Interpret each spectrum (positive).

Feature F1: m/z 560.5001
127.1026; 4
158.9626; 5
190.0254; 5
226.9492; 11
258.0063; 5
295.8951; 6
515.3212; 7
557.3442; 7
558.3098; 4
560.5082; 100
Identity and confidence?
Best ion formula, uncertain: C36H66NO3+. This scan alone may not settle the call. Retention 9.8 min.

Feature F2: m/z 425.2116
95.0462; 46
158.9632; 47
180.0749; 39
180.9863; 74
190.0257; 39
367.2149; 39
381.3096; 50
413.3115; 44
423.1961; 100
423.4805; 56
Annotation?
No confident formula. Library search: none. Retention 9.8 min.

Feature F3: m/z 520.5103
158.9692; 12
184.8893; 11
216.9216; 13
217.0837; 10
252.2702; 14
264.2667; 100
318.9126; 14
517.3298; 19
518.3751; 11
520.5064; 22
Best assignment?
Best ion formula, uncertain: C34H66NO2+. Retention 9.8 min.
Annotated peaks: 252.2702 C17H34N+; 264.2667 C18H34N+; 520.5064 precursor

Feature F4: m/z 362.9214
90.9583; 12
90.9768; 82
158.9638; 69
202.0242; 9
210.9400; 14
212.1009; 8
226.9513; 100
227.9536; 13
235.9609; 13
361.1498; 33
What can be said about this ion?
Likely inorganic or metal-containing ion. Retention 9.8 min.

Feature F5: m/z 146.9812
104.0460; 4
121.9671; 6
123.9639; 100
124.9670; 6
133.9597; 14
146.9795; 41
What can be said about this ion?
Likely inorganic or metal-containing ion. Retention 9.8 min.

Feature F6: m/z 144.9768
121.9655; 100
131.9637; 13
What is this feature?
Likely inorganic or metal-containing ion. This scan alone may not settle the call. Retention 9.9 min.

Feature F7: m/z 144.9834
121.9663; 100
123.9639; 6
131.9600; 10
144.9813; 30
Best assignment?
Best ion formula, uncertain: C5H2N2NaS+. This spectrum alone may not be enough to confirm it. Some main peaks are unassigned, so the spectrum may be mixed. Retention 9.9 min.

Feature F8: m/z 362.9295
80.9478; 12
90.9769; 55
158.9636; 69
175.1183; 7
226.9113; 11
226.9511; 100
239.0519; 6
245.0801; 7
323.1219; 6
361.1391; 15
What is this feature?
Likely inorganic or metal-containing ion. Retention 10.0 min.

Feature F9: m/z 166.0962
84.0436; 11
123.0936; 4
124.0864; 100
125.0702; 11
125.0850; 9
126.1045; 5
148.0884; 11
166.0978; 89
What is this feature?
Best ion formula, uncertain: C8H12N3O+. This scan alone may not settle the call. Retention 10.0 min.
Annotated peaks: 84.0436 C4H6NO+ loss of C4H6N2; 124.0864 C6H10N3+ loss of C2H2O; 125.0702 C6H9N2O+ loss of C2H3N; 166.0978 precursor

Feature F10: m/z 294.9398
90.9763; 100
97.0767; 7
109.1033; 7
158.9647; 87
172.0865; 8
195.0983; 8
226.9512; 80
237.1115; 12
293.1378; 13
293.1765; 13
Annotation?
Likely salt cluster ion: C4O4F6Na3+. Retention 10.1 min.

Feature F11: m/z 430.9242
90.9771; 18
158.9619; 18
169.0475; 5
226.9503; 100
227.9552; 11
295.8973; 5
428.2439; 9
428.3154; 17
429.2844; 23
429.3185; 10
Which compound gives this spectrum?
Likely inorganic or metal-containing ion. Retention 10.2 min.

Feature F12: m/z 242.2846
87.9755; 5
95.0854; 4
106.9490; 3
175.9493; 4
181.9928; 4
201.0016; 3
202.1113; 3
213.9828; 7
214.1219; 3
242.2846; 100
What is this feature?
Best ion formula, uncertain: C16H36N+. Retention 10.3 min.

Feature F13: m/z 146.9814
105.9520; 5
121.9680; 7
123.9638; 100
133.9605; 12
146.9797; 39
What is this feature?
Likely inorganic or metal-containing ion. Retention 10.3 min.

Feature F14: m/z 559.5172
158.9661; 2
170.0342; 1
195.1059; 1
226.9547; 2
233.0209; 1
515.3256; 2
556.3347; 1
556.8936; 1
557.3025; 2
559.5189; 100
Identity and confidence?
Best ion formula, uncertain: C34H68N2NaO2+. Another ion of the same compound would help confirm this. Retention 10.3 min.

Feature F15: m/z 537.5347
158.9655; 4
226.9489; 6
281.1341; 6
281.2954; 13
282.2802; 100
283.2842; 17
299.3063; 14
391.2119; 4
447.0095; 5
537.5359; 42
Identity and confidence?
C34H69N2O2+; most likely C34H68N2O2 as [M+H]+. No structure assigned. Retention 10.4 min.
Annotated peaks: 281.2954 C18H37N2+; 282.2802 C18H36NO+; 299.3063 C18H39N2O+; 537.5359 precursor
Structure candidates for C34H68N2O2 [M+H]+, most likely first: N-[2-(hexadecanoylamino)ethyl]hexadecanamide, CCCCCCCCCCCCCCCC(=O)NCCNC(=O)CCCCCCCCCCCCCCC, p=39%; 2-hexyl-N-[2-(2-hexyldecanoylamino)ethyl]decanamide, CCCCCCCCC(CCCCCC)C(=O)NCCNC(=O)C(CCCCCC)CCCCCCCC, p=4%; other, p=57%

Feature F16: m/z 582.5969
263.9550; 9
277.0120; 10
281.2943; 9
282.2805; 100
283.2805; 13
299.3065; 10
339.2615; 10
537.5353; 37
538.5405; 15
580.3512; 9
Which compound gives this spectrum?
Tentatively N-[2-(hexadecanoylamino)ethyl]octadecanamide, CCCCCCCCCCCCCCCCCC(=O)NCCNC(=O)CCCCCCCCCCCCCCC or a related isomer (C36H72N2O2, [M+NH4]+). This scan alone may not settle the call. Retention 10.4 min.
Annotated peaks: 281.2943 C18H37N2+; 282.2805 C18H36NO+; 299.3065 C18H39N2O+; 537.5353 C34H69N2O2+ loss of C2H7N
Structure candidates for C36H72N2O2 [M+NH4]+, most likely first: N-[2-(hexadecanoylamino)ethyl]octadecanamide, CCCCCCCCCCCCCCCCCC(=O)NCCNC(=O)CCCCCCCCCCCCCCC, p=68%; other, p=32%

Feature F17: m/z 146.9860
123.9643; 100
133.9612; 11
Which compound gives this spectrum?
Likely inorganic or metal-containing ion. Retention 10.4 min.

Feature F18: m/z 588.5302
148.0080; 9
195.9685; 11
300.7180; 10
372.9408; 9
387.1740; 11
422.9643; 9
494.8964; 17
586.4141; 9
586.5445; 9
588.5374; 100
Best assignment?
Best ion formula, uncertain: C38H70NO3+. This scan alone may not settle the call. Retention 10.5 min.

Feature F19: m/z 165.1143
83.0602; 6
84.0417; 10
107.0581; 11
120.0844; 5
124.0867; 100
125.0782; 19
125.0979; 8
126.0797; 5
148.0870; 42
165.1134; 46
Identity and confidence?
Ion formula C8H13N4+; adduct and structure open. This scan alone may not settle the call. Retention 10.5 min.
Annotated peaks: 83.0602 C4H7N2+ loss of C4H6N2; 124.0867 C6H10N3+ loss of C2H3N; 148.0870 C8H10N3+ loss of NH3; 165.1134 precursor

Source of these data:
Source: Homo sapiens
Mass spectrometer: impact
Material: feces
Method: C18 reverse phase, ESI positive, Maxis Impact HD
Clinical group: healthy
Time: day 18
Extract: ethanol-water (9:1)
Data set: Malawi Legume Study
